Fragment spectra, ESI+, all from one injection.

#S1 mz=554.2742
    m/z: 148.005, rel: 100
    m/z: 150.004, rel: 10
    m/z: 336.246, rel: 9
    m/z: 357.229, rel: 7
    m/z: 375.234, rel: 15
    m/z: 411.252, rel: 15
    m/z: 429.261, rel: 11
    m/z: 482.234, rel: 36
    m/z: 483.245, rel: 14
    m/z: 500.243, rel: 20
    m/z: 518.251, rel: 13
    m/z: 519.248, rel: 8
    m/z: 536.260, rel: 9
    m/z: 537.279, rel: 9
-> Likely formula C26H45NO8S ([M+Na]+, ion C26H45NNaO8S+). Class: Steroids and steroid derivatives. Estimated probability 0.90. It comes off at 203 s.
Structure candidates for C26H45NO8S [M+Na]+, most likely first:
CC(CCC(=O)NCCS(=O)(=O)O)C1CCC2C3C(O)C(O)C4CC(O)CCC4(C)C3CC(O)C12C (in silico) (0.08)
CC(CCC(=O)NCCS(=O)(=O)O)C1CCC2C3C(O)CC4C(O)C(O)CCC4(C)C3CC(O)C12C (0.04)
not listed (0.88)
Peak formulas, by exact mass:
536.260: C26H43NNaO7S+ (H2O lost)
483.245: C25H39O7S+ (CH6NNaO lost)
357.229: C19H33O6+ (C7H12NNaO2S lost)
150.004: C3H4NO6+

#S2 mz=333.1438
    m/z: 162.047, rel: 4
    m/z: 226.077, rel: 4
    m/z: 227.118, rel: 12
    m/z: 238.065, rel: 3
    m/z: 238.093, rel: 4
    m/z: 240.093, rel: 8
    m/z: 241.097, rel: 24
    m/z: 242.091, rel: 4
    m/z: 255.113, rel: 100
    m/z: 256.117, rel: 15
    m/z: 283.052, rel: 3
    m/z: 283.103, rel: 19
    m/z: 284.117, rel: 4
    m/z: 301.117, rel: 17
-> Likely formula C17H20N2O5 ([M+H]+, ion C17H21N2O5+). Estimated probability 0.88. It comes off at 219 s.
Peak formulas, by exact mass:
301.117: C16H17N2O4+ (CH4O lost)
255.113: C15H15N2O2+ (C2H6O3 lost)
241.097: C14H13N2O2+ (C3H8O3 lost)
227.118: C14H15N2O+ (C3H6O4 lost)

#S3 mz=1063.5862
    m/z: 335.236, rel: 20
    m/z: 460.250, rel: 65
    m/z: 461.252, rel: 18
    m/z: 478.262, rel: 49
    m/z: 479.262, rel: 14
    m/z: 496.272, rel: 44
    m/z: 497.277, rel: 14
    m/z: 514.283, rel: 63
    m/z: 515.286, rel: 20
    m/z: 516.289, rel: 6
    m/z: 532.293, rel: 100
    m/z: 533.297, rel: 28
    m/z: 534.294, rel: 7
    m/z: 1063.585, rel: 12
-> The ion is C52H91N2O16S2+. Class: Steroids and steroid derivatives. Estimated probability 0.94. It comes off at 239 s.

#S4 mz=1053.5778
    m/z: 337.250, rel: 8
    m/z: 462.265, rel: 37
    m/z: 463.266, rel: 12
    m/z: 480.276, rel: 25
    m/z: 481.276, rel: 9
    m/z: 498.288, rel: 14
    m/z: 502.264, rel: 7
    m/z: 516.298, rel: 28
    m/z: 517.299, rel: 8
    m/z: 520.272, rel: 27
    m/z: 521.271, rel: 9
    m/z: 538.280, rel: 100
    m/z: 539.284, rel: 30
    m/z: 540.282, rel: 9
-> The ion is C52H90N2NaO14S2+. Much of the strong signal is not assigned to this ion. It comes off at 253 s.

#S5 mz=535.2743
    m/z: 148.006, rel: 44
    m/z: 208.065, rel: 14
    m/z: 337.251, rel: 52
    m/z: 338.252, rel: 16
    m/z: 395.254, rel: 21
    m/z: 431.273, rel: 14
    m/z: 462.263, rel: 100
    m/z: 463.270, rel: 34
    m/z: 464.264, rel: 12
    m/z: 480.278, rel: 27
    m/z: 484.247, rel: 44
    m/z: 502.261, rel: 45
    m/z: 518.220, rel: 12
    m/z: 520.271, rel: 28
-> Ion formula probably C27H44NaO7S+. Another ion of the same compound would help confirm this. Estimated probability 0.84. It comes off at 254 s.
Peak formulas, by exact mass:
431.273: C24H40NaO5+ (C3H4O2S lost)

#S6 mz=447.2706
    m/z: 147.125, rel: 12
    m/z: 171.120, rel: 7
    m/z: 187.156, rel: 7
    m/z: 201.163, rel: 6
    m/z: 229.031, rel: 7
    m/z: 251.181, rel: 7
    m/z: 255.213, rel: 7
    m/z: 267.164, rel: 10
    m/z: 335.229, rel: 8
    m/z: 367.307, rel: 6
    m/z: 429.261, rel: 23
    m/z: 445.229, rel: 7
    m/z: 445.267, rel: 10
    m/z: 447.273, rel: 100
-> Ion formula probably C24H40NaO6+. This scan alone may not settle the call. It comes off at 271 s.

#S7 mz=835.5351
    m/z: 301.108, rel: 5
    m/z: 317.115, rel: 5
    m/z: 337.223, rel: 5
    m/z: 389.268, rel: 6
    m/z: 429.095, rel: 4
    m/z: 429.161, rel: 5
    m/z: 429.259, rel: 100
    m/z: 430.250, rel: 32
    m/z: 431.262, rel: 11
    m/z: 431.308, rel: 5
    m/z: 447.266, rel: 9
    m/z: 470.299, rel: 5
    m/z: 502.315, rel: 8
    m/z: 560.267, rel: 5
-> Ion formula probably C48H76NaO10+. Estimated probability 0.80. It comes off at 280 s.
Peak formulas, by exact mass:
337.223: C16H33O7+
301.108: C17H17O5+

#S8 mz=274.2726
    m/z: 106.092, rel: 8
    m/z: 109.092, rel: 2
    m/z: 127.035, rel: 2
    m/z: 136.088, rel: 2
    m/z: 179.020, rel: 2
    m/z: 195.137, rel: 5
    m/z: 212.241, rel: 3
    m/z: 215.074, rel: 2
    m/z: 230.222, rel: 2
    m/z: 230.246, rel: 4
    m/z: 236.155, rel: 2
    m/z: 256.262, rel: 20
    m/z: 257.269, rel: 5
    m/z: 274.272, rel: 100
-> The ion is C16H36NO2+. This scan alone may not settle the call. Estimated probability 0.94. It comes off at 284 s.
Structure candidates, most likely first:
Palmitic acid, CCCCCCCCCCCCCCCC(=O)O as [M+NH4]+ (0.25)
Lauryldiethanolamine, CCCCCCCCCCCCN(CCO)CCO as [M+H]+ (0.07)
not listed (0.68)
Peak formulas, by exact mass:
274.272: C16H36NO2+ (precursor)
256.262: C16H34NO+ (H2O lost)
230.246: C14H32NO+ (C2H4O lost)

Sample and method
Source given for the study: animalia
Mass spectrometer: maXis
Preparation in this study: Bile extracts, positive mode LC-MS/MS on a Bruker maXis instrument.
Material: bile
Method: positive mode LC-MS/MS, maXis
Title: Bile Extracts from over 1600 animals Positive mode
Keywords: Bile Acids, Animals, Bile Salts
Repository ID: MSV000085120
